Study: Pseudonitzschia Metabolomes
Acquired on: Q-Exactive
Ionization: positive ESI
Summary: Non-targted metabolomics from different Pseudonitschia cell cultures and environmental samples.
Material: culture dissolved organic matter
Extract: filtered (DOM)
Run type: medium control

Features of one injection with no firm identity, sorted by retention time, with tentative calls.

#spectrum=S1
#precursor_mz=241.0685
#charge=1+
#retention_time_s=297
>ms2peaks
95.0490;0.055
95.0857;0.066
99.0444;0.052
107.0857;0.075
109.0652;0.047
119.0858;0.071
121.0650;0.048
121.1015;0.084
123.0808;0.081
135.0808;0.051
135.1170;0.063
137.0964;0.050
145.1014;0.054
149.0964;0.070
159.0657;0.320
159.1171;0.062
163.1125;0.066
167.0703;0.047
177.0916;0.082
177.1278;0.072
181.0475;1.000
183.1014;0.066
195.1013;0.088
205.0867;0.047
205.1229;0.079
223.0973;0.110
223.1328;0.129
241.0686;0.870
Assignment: Likely formula C9H14O6 ([M+Na]+, ion C9H14NaO6+).
Chance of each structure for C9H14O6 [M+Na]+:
  triacetin, CC(=O)OCC(COC(C)=O)OC(C)=O: 0.34
  Trimethyl 1,2,3-propanetricarboxylate, COC(=O)CC(CC(=O)OC)C(=O)OC: 0.04
  none of these: 0.62
Peak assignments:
  95.0490 C6H7O+
  95.0857 C7H11+
  99.0444 C5H7O2+
  109.0652 C7H9O+
  121.0650 C8H9O+
  123.0808 C8H11O+
  159.0657 C7H11O4+ (C2H3NaO2 lost)
  167.0703 C9H11O3+ (H3NaO3 lost)
  181.0475 C7H10NaO4+ (C2H4O2 lost)
  241.0686 precursor

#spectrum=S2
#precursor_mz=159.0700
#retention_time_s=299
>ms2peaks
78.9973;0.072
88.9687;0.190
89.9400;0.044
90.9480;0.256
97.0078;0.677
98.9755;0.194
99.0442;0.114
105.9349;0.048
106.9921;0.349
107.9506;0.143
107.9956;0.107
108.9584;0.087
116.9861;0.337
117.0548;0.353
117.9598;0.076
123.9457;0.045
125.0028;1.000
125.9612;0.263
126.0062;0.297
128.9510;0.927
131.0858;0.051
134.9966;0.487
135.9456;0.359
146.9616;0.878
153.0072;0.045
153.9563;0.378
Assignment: Not annotated.

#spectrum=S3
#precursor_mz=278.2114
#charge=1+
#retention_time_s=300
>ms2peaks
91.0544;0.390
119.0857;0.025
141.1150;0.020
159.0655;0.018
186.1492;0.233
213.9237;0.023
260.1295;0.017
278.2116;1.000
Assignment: Likely formula C17H28NO2 ([M]+, ion C17H28NO2+).
Chance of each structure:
  C[N+](C)(CCCCCCCC(=O)O)Cc1ccccc1 as [M]+ (in silico): 0.18
  10-(benzylamino)decanoic acid, O=C(O)CCCCCCCCCNCc1ccccc1 as [M+H]+: 0.04
  none of these: 0.78
Peak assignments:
  91.0544 C7H7+
  119.0857 C9H11+
  186.1492 C10H20NO2+ (C7H8 lost)
  278.2116 precursor

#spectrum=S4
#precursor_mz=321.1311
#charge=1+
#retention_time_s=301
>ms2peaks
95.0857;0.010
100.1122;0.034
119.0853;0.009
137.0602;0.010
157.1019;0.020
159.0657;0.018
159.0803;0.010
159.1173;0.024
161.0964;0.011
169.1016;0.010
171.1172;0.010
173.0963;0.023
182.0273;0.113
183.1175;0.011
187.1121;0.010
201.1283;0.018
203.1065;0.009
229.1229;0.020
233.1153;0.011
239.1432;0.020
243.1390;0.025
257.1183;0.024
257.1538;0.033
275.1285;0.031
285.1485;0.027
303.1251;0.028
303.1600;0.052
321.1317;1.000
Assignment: Tentative composition C15H22NaO6+.

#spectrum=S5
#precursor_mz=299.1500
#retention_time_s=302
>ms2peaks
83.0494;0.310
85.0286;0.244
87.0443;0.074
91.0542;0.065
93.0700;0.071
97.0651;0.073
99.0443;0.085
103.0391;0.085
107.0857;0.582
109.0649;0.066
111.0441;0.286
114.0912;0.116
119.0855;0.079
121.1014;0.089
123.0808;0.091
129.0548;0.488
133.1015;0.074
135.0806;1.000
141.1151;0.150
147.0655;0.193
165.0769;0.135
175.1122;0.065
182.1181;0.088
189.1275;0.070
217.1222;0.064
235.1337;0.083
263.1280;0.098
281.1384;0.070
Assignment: Likely formula C15H22O6 ([M+H]+, ion C15H23O6+).
Peak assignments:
  83.0494 C5H7O+
  85.0286 C4H5O2+
  87.0443 C4H7O2+
  91.0542 C7H7+
  93.0700 C7H9+
  97.0651 C6H9O+
  99.0443 C5H7O2+
  103.0391 C4H7O3+
  107.0857 C8H11+
  109.0649 C7H9O+
  111.0441 C6H7O2+
  119.0855 C9H11+
  121.1014 C9H13+
  123.0808 C8H11O+
  129.0548 C6H9O3+
  133.1015 C10H13+
  135.0806 C9H11O+
  147.0655 C6H11O4+
  165.0769 C6H13O5+
  175.1122 C12H15O+
  189.1275 C13H17O+
  217.1222 C14H17O2+ (CH6O4 lost)
  235.1337 C14H19O3+ (CH2O2 + H2O lost)
  263.1280 C15H19O4+ (2 H2O lost)
  281.1384 C15H21O5+ (H2O lost)

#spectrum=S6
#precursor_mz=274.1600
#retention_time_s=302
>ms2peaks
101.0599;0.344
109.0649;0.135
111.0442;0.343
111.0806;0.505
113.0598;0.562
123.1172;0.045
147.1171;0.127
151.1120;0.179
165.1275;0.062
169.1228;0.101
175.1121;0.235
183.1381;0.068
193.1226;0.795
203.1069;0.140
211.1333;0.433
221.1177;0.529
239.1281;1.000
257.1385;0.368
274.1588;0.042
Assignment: Small ions: 169.1228 C10H17O2+, 165.1275 C11H17O+, 151.1120 C10H15O+, 113.0598 C6H9O2+, 111.0806 C7H11O+, 111.0442 C6H7O2+, 109.0649 C7H9O+, 101.0599 C5H9O2+.

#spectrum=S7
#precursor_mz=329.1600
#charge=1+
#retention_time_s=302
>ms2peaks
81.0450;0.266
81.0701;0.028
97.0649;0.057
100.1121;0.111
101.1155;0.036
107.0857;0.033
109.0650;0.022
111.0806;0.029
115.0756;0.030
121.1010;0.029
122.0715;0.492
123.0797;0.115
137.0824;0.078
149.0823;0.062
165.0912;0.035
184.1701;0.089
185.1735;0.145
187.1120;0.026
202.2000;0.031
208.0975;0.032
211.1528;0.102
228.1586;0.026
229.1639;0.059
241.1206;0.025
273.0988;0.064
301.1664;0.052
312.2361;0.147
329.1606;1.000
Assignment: Losses from the precursor: CO to 301.1664. Small ions: 149.0823 C7H9N4+, 137.0824 C6H9N4+, 122.0715 C6H8N3+, 121.1010 C9H13+, 115.0756 C6H11O2+, 111.0806 C7H11O+, 107.0857 C8H11+, 100.1121 C6H14N+, 97.0649 C6H9O+, 81.0701 C6H9+, 81.0450 C4H5N2+.

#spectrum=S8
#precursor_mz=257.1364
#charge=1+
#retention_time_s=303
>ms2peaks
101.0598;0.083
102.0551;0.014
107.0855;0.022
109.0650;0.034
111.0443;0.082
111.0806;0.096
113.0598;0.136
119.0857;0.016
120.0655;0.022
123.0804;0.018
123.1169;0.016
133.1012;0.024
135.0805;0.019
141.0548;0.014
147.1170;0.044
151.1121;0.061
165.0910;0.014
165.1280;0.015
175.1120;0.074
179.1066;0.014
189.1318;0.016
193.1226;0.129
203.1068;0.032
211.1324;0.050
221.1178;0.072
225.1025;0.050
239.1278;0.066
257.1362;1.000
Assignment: Small ions: 147.1170 C11H15+, 133.1012 C10H13+, 123.0804 C8H11O+, 120.0655 C4H10NO3+, 119.0857 C9H11+, 107.0855 C8H11+, 101.0598 C5H9O2+.

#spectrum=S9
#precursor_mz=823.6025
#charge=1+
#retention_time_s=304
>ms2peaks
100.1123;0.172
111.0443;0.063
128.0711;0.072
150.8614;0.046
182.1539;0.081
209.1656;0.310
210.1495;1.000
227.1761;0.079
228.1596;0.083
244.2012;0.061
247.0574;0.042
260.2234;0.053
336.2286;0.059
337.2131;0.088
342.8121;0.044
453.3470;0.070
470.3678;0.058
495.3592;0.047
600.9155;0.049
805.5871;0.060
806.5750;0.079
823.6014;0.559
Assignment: Small ions: 128.0711 C6H10NO2+, 111.0443 C6H7O2+, 100.1123 C6H14N+.

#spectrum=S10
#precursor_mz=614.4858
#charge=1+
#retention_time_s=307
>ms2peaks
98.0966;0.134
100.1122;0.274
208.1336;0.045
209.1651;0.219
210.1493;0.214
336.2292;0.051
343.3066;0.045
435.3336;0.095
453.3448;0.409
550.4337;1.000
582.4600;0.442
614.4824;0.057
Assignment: Losses from the precursor: CH4O to 582.4600. Small ions: 100.1122 C6H14N+, 98.0966 C6H12N+.

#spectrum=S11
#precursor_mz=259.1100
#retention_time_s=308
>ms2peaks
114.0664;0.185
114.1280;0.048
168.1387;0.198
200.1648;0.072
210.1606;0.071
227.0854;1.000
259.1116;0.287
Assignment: Small ions: 168.1387 C10H18NO+.

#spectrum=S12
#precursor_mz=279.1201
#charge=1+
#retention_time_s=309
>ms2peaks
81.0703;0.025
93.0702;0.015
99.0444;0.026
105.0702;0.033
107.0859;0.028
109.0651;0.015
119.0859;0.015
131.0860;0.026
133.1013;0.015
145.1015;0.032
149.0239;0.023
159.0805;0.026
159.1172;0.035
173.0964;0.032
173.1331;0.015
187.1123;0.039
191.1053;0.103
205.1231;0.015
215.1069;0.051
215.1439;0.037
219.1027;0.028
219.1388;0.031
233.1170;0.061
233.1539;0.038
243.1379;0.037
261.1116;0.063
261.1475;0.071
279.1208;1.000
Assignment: Likely formula C13H20O5 ([M+Na]+, ion C13H20NaO5+). Another ion of the same compound would help confirm this.
Peak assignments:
  81.0703 C6H9+
  93.0702 C7H9+
  99.0444 C5H7O2+
  105.0702 C8H9+
  107.0859 C8H11+
  109.0651 C7H9O+
  119.0859 C9H11+
  131.0860 C10H11+
  133.1013 C10H13+
  145.1015 C11H13+
  149.0239 C8H5O3+
  159.0805 C11H11O+
  159.1172 C12H15+
  173.0964 C12H13O+
  187.1123 C13H15O+ (H5NaO4 lost)
  191.1053 C10H16NaO2+ (C3H4O3 lost)
  205.1231 C13H17O2+ (H3NaO3 lost)
  219.1027 C13H15O3+ (H5NaO2 lost)
  279.1208 precursor

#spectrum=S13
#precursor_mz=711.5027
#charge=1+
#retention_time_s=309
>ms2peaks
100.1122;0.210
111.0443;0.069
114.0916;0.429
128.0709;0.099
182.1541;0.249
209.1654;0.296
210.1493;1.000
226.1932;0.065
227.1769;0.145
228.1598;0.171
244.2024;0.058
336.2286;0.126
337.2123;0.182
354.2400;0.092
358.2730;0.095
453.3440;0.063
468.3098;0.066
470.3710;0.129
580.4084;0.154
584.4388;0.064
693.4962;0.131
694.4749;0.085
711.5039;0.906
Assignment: Likely formula C36H66N6O8 ([M+H]+, ion C36H67N6O8+).
Peak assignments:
  100.1122 C6H14N+
  111.0443 C6H7O2+
  114.0916 C6H12NO+
  128.0709 C6H10NO2+
  182.1541 C11H20NO+
  209.1654 C12H21N2O+
  210.1493 C12H20NO2+
  228.1598 C12H22NO3+
  244.2024 C12H26N3O2+
  336.2286 C18H30N3O3+
  337.2123 C18H29N2O4+
  354.2400 C18H32N3O4+
  470.3710 C24H48N5O4+
  580.4084 C30H54N5O6+
  584.4388 C30H58N5O6+
  694.4749 C36H64N5O8+ (NH3 lost)
  711.5039 precursor

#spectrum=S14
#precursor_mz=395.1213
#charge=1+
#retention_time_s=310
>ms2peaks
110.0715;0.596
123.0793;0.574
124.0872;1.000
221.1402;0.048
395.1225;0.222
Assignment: Formula candidates: C17H23N4O3S2+ 0.29. Small ions: 124.0872 C6H10N3+, 110.0715 C5H8N3+.

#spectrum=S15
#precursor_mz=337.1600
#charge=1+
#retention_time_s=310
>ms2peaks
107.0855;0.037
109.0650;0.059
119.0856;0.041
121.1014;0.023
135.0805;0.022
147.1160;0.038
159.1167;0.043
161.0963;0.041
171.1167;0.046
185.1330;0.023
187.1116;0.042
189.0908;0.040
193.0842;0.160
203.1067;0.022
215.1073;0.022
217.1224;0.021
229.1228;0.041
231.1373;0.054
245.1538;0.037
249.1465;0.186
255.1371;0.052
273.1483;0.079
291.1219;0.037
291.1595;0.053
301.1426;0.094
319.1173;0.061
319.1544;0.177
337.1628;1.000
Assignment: Probably not a sample metabolite as such: calcium adduct ion, CaC13H31NO4S+. This scan alone may not settle the call.

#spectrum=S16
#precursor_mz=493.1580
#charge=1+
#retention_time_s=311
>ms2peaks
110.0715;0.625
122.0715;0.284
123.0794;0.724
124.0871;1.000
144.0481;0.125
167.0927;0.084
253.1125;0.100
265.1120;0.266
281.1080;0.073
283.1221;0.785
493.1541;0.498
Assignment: Formula candidates: C22H29N4O5S2+ 0.16. Small ions: 167.0927 C7H11N4O+, 124.0871 C6H10N3+, 122.0715 C6H8N3+, 110.0715 C5H8N3+.

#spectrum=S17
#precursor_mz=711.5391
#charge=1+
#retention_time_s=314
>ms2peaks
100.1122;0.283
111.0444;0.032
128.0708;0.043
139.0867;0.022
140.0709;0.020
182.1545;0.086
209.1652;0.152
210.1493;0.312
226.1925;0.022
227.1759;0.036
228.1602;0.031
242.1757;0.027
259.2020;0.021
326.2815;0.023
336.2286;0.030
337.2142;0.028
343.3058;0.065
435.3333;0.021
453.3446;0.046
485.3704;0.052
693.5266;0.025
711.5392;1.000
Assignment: Likely formula C37H70N6O7 ([M+H]+, ion C37H71N6O7+).
Peak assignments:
  100.1122 C6H14N+
  111.0444 C6H7O2+
  128.0708 C6H10NO2+
  139.0867 C7H11N2O+
  140.0709 C7H10NO2+
  182.1545 C11H20NO+
  209.1652 C12H21N2O+
  210.1493 C12H20NO2+
  226.1925 C12H24N3O+
  227.1759 C12H23N2O2+
  228.1602 C12H22NO3+
  242.1757 C13H24NO3+
  259.2020 C13H27N2O3+
  326.2815 C18H36N3O2+
  336.2286 C18H30N3O3+
  337.2142 C19H25N6+
  453.3446 C24H45N4O4+
  485.3704 C25H49N4O5+
  693.5266 C37H69N6O6+ (H2O lost)
  711.5392 precursor

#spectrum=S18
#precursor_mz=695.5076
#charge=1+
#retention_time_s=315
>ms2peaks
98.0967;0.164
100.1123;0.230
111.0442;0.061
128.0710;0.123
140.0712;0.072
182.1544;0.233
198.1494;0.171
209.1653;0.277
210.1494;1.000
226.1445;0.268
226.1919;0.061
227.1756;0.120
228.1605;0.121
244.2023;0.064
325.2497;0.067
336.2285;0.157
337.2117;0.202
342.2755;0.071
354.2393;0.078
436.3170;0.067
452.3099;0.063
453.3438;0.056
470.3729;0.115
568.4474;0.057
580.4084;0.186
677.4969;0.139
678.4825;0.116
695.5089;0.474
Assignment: Losses from the precursor: NH3 to 678.4825, H2O to 677.4969. Small ions: 140.0712 C7H10NO2+, 128.0710 C6H10NO2+, 111.0442 C6H7O2+, 100.1123 C6H14N+, 98.0967 C6H12N+.

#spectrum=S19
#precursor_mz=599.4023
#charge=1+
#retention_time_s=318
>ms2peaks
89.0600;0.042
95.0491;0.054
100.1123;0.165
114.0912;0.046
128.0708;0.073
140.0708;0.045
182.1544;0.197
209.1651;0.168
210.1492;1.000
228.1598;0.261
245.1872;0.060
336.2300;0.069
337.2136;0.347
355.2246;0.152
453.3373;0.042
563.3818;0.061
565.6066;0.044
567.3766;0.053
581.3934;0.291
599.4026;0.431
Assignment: [M+H]+ of C30H54N4O8; a weak lead is O=C(O)CCCCCNC(=O)CCCCCNC(=O)CCCCCNC(=O)CCCCCNC(=O)CCCCC(=O)O or something close to it. Class: Fatty Acyls.
Chance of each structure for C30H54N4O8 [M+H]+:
  O=C(O)CCCCCNC(=O)CCCCCNC(=O)CCCCCNC(=O)CCCCCNC(=O)CCCCC(=O)O: 0.13
  none of these: 0.87
Peak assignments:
  95.0491 C6H7O+
  100.1123 C6H14N+
  114.0912 C6H12NO+
  128.0708 C6H10NO2+
  140.0708 C7H10NO2+
  182.1544 C11H20NO+
  209.1651 C12H21N2O+
  210.1492 C12H20NO2+
  228.1598 C12H22NO3+
  245.1872 C12H25N2O3+
  337.2136 C18H29N2O4+
  563.3818 C30H51N4O6+ (2 H2O lost)
  567.3766 C29H51N4O7+ (CH4O lost)
  581.3934 C30H53N4O7+ (H2O lost)
  599.4026 precursor
